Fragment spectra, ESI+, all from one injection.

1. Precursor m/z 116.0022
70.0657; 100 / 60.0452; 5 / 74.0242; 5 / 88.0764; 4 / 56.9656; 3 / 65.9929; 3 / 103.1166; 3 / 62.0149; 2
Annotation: Unknown. tR 7.0 min.

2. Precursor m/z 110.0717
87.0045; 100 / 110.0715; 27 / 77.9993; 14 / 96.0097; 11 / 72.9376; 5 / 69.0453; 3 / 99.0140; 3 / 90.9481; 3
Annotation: Tentative composition C5H8N3+. A better scan would help confirm this. Much of the strong signal is not assigned to this ion. tR 6.9 min.

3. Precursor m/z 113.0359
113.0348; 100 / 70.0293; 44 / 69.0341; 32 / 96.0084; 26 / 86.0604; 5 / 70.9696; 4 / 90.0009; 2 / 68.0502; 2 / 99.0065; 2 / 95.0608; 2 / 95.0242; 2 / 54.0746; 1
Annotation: Tentatively Uracil, O=c1cc[nH]c(=O)[nH]1 (C4H4N2O2, [M+H]+). tR 6.9 min.
Peaks: m/z 113.0348 C4H5N2O2+ (precursor); m/z 96.0084 C4H2NO2+ loss of NH3; m/z 70.0293 C3H4NO+ loss of HNCO
Candidates for C4H4N2O2 [M+H]+, with the chance of each: Uracil, O=c1cc[nH]c(=O)[nH]1 (0.52); not listed (0.48)

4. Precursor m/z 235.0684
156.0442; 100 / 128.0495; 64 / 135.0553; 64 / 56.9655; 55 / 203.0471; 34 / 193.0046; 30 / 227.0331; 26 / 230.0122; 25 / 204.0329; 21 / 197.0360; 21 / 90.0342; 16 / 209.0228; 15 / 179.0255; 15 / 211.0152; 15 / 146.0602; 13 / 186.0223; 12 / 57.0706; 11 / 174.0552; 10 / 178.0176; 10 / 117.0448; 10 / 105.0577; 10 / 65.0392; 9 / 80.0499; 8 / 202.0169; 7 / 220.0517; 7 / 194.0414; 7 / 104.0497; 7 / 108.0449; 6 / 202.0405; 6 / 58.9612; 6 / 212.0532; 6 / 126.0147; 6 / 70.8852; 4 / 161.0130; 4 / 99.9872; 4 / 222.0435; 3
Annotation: Low-mass fragments fit 104.0497 C7H6N+, 90.0342 C6H4N+, 80.0499 C5H6N+, 65.0392 C5H5+, 57.0706 C4H9+. tR 7.0 min.

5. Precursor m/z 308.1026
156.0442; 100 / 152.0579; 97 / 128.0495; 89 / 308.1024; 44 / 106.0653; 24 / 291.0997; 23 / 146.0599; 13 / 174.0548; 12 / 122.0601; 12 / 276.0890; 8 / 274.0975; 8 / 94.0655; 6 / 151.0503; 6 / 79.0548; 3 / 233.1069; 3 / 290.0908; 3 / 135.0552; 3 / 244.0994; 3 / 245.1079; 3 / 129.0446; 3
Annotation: [M+H]+ of C17H13N3O3, probably Toluidine red, Cc1ccc(N=Nc2c(O)ccc3ccccc23)c([N+](=O)[O-])c1. tR 7.0 min.
Peaks: m/z 308.1024 C17H14N3O3+ (precursor); m/z 291.0997 C17H13N3O2+•; m/z 174.0548 C10H8NO2+ loss of C7H6N2O; m/z 156.0442 C10H6NO+ loss of C7H8N2O2; m/z 152.0579 C7H8N2O2+•; m/z 151.0503 C7H7N2O2+ loss of C10H7NO; m/z 146.0599 C9H8NO+ loss of C8H6N2O2; m/z 128.0495 C9H6N+ loss of C8H8N2O3; m/z 122.0601 C7H8NO+ loss of C10H6N2O2; m/z 106.0653 C7H8N+; m/z 94.0655 C6H8N+
Candidates for C17H13N3O3 [M+H]+, with the chance of each: Toluidine red, Cc1ccc(N=Nc2c(O)ccc3ccccc23)c([N+](=O)[O-])c1 (0.72); 1-[(2-methyl-4-nitrophenyl)diazenyl]naphthalen-2-ol, Cc1cc([N+](=O)[O-])ccc1N=Nc1c(O)ccc2ccccc12 (0.04); 1-[(3-methyl-4-nitrophenyl)diazenyl]naphthalen-2-ol, Cc1cc(N=Nc2c(O)ccc3ccccc23)ccc1[N+](=O)[O-] (0.04); 1-[(4-methyl-3-nitrophenyl)diazenyl]naphthalen-2-ol, Cc1ccc(N=Nc2c(O)ccc3ccccc23)cc1[N+](=O)[O-] (0.03); not listed (0.17)

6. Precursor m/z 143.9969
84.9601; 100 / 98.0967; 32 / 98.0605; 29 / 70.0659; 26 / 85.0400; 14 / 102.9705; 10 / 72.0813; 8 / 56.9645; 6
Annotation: Not annotated. tR 7.0 min.

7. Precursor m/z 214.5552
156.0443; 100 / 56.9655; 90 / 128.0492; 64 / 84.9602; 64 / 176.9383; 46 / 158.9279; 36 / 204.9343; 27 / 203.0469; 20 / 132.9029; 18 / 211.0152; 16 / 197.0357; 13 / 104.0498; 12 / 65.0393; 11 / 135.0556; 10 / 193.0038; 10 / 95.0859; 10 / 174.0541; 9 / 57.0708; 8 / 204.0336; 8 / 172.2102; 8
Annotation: Not annotated. tR 7.0 min.

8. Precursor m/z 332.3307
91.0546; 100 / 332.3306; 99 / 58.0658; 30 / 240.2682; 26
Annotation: [M]+ of C23H42N; probably Benzyl-dimethyl-tetradecylammonium, CCCCCCCCCCCCCC[N+](C)(C)Cc1ccccc1 or a near isomer. Likely class: Benzene and substituted derivatives. tR 7.0 min.
Peaks: m/z 332.3306 C23H42N+ (precursor); m/z 240.2682 C16H34N+ loss of C7H8; m/z 91.0546 C7H7+; m/z 58.0658 C3H8N+
Candidates for C23H42N [M]+, with the chance of each: Benzyl-dimethyl-tetradecylammonium, CCCCCCCCCCCCCC[N+](C)(C)Cc1ccccc1 (0.80); not listed (0.20)

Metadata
MS platform: Q Exactive Plus
Study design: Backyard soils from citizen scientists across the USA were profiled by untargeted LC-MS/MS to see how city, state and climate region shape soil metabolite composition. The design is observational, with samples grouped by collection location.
This injection: state: OK; material: backyard soil; extract: methanol/dichloromethane/ethyl acetate/acetonitrile 1:1:1:1; method: C18 reverse phase, positive mode, Q Exactive Plus; setting: city: McLoud
Study: Universtiy of Oklahoma USA soils 2019
Repository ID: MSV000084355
